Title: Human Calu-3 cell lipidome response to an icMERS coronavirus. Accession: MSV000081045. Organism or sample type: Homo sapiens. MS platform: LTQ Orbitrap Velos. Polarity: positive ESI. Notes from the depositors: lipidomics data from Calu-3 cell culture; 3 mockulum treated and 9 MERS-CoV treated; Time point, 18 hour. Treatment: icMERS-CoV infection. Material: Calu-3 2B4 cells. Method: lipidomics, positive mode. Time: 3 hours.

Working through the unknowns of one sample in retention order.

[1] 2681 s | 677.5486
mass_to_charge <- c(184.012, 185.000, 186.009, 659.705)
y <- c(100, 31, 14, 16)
Likely inorganic or metal-containing ion. This scan alone may not settle the call.

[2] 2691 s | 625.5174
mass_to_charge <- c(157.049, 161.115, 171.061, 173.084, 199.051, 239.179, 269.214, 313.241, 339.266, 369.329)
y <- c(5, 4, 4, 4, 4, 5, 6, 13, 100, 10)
Ion formula C41H69O4+; adduct and structure open. This scan alone may not settle the call.

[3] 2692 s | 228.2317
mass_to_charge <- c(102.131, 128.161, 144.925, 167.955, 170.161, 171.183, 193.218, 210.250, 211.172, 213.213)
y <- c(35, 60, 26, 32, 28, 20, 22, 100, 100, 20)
Ion formula probably C14H30NO+. This scan alone may not settle the call. Much of the strong signal is not assigned to this ion.

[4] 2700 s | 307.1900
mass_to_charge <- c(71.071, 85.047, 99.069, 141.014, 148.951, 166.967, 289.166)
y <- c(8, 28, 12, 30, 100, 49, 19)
Ion formula C18H27O4+; adduct and structure open. This scan alone may not settle the call. Much of the strong signal is not assigned to this ion.

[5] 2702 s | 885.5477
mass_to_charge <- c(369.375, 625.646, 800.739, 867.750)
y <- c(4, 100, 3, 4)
Ion formula probably C47H82O13P+. This scan alone may not settle the call. Much of the strong signal is not assigned to this ion.

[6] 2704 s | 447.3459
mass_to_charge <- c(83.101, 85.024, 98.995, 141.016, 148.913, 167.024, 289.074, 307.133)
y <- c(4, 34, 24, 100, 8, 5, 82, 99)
Ion formula probably C28H47O4+. This scan alone may not settle the call. Much of the strong signal is not assigned to this ion.

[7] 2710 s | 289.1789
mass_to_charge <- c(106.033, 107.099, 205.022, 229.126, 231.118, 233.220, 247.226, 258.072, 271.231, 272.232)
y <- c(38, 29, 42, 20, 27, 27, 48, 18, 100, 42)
Ion formula C18H25O3+; adduct and structure open. This scan alone may not settle the call. Much of the strong signal is not assigned to this ion.

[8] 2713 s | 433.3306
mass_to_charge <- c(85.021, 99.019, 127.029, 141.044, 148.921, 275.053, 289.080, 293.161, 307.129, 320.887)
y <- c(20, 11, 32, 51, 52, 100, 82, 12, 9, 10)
Ion formula probably C27H45O4+. This scan alone may not settle the call. Much of the strong signal is not assigned to this ion.

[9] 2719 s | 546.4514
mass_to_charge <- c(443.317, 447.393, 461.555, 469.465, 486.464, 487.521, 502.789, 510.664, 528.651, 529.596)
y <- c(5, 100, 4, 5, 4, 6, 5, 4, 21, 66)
Ion formula probably C34H60NO4+. This scan alone may not settle the call. Much of the strong signal is not assigned to this ion.

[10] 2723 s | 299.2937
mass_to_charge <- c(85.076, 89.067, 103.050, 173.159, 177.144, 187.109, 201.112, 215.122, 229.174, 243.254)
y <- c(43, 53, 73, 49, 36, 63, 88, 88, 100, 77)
Ion formula C19H39O2+; adduct and structure open. This scan alone may not settle the call. Much of the strong signal is not assigned to this ion.

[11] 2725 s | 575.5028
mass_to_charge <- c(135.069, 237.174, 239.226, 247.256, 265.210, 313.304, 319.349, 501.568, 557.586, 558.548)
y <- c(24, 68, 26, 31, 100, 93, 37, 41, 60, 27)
Ion formula C37H67O4+; adduct and structure open. This scan alone may not settle the call. Much of the strong signal is not assigned to this ion.

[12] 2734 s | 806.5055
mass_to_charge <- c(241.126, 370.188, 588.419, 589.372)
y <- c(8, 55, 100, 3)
Ion C48H69N3NaO6+, likely [M+Na]+ of C48H69N3O6; structure open. Likely class: Benzene and substituted derivatives. This scan alone may not settle the call.
Ranked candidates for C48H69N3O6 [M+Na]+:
Irganox 3114, CC(C)(C)c1cc(Cn2c(=O)n(Cc3cc(C(C)(C)C)c(O)c(C(C)(C)C)c3)c(=O)n(Cc3cc(C(C)(C)C)c(O)c(C(C)(C)C)c3)c2=O)cc(C(C)(C)C)c1O: 0.30
none of these: 0.70
Fragment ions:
370.188 = C22H25N3NaO+

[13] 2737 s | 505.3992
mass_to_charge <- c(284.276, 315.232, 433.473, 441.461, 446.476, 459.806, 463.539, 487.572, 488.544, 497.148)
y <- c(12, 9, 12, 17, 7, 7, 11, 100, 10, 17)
Ion formula probably C30H53N2O4+. This scan alone may not settle the call. Much of the strong signal is not assigned to this ion.

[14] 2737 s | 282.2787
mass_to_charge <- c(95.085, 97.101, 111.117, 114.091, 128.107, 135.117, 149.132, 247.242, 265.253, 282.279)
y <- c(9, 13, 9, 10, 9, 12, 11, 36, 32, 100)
A weak lead: FA 18:1 amide, C18H35NO, [M+H]+.
Fragment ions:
282.279 = precursor
265.253 = C18H33O+ (loss of NH3)
247.242 = C18H31+ (loss of H2O + NH3)
149.132 = C11H17+
135.117 = C10H15+
128.107 = C7H14NO+
114.091 = C6H12NO+
111.117 = C8H15+
97.101 = C7H13+
95.085 = C7H11+

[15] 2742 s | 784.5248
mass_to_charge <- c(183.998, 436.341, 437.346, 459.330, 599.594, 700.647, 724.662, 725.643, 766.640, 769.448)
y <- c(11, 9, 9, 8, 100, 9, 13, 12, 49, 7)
Ion formula probably C48H70N3O6+. Another ion of the same compound would help confirm this. Much of the strong signal is not assigned to this ion.
